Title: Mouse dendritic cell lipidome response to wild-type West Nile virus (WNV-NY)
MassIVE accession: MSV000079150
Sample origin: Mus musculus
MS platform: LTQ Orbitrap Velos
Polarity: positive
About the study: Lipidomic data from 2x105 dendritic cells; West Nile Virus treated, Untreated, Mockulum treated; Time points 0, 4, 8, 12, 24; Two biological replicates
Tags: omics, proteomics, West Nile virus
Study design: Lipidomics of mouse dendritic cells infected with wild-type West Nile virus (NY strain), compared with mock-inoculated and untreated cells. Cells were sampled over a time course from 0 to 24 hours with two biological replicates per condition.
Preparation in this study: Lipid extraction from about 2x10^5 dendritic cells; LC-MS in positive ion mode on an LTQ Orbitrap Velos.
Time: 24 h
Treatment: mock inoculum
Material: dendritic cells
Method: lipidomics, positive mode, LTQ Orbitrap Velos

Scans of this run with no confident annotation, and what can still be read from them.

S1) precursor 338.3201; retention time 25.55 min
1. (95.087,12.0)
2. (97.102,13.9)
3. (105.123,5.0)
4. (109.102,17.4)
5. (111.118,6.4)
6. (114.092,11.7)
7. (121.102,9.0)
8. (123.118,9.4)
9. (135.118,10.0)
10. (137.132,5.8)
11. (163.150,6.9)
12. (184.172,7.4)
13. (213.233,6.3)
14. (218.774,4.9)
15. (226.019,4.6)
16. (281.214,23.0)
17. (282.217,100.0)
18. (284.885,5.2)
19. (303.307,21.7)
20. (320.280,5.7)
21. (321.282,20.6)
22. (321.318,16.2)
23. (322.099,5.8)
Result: Low-mass fragments fit 135.118 C10H15+, 123.118 C9H15+, 121.102 C9H13+, 114.092 C6H12NO+, 111.118 C8H15+, 109.102 C8H13+, 97.102 C7H13+, 95.087 C7H11+.

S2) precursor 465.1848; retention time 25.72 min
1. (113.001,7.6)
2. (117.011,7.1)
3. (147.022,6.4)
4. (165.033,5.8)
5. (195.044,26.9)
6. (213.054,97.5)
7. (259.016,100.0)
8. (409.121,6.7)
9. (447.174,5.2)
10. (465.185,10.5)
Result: Candidate ion formulas, none certain: C20H35O8P2+ (score 0.77, explains 100%). Top candidate: [M+H]+ of C20H34O8P2. If C20H35O8P2+: peaks explained: 447.174 C20H33O7P2+, 409.121 C16H27O8P2+, 259.016 C6H13O7P2+, 195.044 C6H12O5P+, 165.033 C5H10O4P+, 147.022 C5H8O3P+, 113.001 CH6O4P+.

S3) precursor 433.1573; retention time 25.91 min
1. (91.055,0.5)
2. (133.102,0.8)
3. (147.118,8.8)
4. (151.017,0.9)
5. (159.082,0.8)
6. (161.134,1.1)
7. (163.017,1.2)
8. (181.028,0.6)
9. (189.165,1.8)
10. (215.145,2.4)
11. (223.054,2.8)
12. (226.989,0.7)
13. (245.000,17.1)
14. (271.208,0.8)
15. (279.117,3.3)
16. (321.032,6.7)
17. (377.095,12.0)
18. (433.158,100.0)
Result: Precursor loses C4H8 to 377.095. Low-mass fragments fit 161.134 C12H17+, 147.118 C11H15+. Candidate ion formulas, none certain: C19H31O7P2+ (score 0.12, explains 97%).

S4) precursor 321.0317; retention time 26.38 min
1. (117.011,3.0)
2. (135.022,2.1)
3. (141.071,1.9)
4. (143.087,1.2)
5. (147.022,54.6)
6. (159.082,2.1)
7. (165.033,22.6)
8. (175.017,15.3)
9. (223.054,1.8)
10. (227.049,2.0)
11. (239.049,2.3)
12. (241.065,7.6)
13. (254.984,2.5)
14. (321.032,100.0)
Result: Likely metal adduct ion. Confidence 0.52.

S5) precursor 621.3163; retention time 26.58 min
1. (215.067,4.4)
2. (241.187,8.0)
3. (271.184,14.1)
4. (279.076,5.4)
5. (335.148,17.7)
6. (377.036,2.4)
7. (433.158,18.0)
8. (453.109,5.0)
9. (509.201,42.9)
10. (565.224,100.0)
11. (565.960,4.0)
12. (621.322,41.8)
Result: Composition C33H51O7P2+; not identified further. A better scan would help confirm this. Much of the strong signal is not assigned to this ion.

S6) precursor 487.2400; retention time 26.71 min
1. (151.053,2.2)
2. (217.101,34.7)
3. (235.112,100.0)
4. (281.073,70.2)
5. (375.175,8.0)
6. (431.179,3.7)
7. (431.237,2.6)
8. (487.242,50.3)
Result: Candidate ion formulas, none certain: C31H32N2NaO2+ (score 0.18, explains 90%).

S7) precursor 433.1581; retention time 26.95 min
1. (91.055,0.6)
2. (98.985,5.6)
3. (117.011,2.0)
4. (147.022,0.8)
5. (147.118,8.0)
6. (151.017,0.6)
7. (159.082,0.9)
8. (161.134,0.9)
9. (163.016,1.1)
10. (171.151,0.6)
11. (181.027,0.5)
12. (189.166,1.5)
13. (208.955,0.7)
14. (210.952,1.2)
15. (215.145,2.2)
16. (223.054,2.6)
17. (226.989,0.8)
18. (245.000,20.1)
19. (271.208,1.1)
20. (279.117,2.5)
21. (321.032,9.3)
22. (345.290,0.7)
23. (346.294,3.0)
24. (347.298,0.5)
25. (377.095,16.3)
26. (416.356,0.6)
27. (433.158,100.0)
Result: Precursor loses C4H8 to 377.095. Low-mass fragments fit 147.118 C11H15+. Candidate ion formulas, none certain: C24H27NaO4P+ (score 0.16, explains 84%).

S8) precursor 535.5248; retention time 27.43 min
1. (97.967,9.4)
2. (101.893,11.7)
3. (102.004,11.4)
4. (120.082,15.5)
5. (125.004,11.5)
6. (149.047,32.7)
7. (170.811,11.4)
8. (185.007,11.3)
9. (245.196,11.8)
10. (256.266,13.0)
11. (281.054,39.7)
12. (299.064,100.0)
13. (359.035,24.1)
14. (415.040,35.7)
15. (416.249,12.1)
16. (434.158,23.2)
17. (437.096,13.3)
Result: Low-mass fragments fit 149.047 C6H5N4O+, 120.082 C8H10N+.

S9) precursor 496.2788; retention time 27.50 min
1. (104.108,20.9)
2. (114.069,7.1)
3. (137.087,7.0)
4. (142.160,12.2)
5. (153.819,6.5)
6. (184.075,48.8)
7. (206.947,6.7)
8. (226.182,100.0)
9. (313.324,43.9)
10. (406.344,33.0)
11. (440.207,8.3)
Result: Low-mass fragments fit 142.160 C9H20N+, 104.108 C5H14NO+.

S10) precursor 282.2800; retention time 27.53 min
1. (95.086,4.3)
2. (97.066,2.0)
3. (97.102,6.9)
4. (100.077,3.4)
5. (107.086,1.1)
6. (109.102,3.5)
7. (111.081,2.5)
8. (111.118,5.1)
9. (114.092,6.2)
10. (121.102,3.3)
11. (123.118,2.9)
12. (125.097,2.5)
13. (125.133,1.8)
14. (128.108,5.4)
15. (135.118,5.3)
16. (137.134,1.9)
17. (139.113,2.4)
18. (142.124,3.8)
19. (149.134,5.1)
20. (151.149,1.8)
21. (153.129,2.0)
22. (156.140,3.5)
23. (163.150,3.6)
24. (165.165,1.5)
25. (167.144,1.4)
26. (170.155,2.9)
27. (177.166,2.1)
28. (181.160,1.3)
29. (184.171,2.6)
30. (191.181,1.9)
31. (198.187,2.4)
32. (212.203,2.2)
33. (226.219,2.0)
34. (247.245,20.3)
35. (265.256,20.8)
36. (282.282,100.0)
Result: Low-mass fragments fit 170.155 C10H20NO+, 167.144 C11H19O+, 165.165 C12H21+, 156.140 C9H18NO+, 153.129 C10H17O+, 151.149 C11H19+, 142.124 C8H16NO+, 139.113 C9H15O+, 137.134 C10H17+, 128.108 C7H14NO+, 125.133 C9H17+, 125.097 C8H13O+, 123.118 C9H15+, 114.092 C6H12NO+, 111.118 C8H15+, 111.081 C7H11O+, 109.102 C8H13+, 100.077 C5H10NO+, 97.102 C7H13+, 97.066 C6H9O+, 95.086 C7H11+.

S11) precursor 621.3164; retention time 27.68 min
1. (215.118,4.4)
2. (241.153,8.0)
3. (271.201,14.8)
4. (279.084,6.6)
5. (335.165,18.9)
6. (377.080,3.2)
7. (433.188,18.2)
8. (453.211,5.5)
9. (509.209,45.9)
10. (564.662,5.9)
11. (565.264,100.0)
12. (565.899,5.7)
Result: Composition C33H51O7P2+; not identified further. A better scan would help confirm this.

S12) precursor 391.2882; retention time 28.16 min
1. (95.086,4.7) (C7H11+)
2. (97.102,8.1) (C7H13+)
3. (107.071,9.5) (C4H11O3+)
4. (109.102,5.6) (C8H13+)
5. (121.024,4.6)
6. (133.087,100.0)
7. (148.992,17.4)
8. (149.025,58.4) (C8H5O3+)
9. (151.098,13.6) (C6H15O4+)
10. (159.022,6.9)
11. (167.002,27.7)
12. (177.114,11.8)
13. (181.065,4.3)
14. (195.124,34.9)
15. (215.085,6.4)
Result: Ion formula probably C24H39O4+. Confidence 0.53.

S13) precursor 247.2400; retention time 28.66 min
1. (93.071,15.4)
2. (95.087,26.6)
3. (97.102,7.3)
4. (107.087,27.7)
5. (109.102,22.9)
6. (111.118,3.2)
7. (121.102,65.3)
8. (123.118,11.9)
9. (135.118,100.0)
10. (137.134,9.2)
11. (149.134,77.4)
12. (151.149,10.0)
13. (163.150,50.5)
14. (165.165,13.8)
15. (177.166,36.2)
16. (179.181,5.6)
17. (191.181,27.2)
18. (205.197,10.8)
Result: Low-mass fragments fit 97.102 C7H13+. Candidate ion formulas, none certain: C13H31N2O2+ (score 0.19, explains 65%).

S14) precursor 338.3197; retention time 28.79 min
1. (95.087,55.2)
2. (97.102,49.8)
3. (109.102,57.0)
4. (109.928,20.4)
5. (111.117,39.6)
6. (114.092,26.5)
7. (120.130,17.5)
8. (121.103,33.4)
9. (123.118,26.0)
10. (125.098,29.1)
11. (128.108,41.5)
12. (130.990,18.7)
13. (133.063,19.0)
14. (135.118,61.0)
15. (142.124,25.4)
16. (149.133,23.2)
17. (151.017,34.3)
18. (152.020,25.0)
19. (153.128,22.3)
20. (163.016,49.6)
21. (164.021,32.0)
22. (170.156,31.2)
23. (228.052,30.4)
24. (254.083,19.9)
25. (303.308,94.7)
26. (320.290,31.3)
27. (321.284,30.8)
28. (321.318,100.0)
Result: Low-mass fragments fit 170.156 C10H20NO+, 142.124 C8H16NO+, 135.118 C10H15+, 128.108 C7H14NO+, 121.103 C9H13+, 114.092 C6H12NO+, 111.117 C8H15+, 109.102 C8H13+, 97.102 C7H13+, 95.087 C7H11+.

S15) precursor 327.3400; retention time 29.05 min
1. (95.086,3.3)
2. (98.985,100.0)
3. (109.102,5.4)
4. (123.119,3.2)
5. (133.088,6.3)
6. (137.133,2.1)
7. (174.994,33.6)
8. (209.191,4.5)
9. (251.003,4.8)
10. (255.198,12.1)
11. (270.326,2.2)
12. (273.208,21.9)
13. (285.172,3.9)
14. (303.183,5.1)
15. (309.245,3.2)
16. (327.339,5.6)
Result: Ion formula probably C20H43N2O+. This spectrum alone may not be enough to confirm it.

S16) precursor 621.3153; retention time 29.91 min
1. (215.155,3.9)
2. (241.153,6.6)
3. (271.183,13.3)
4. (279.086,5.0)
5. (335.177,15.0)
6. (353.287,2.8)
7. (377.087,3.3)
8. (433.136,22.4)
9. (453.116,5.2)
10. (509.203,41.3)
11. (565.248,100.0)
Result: Composition C33H51O7P2+; not identified further. A better scan would help confirm this.
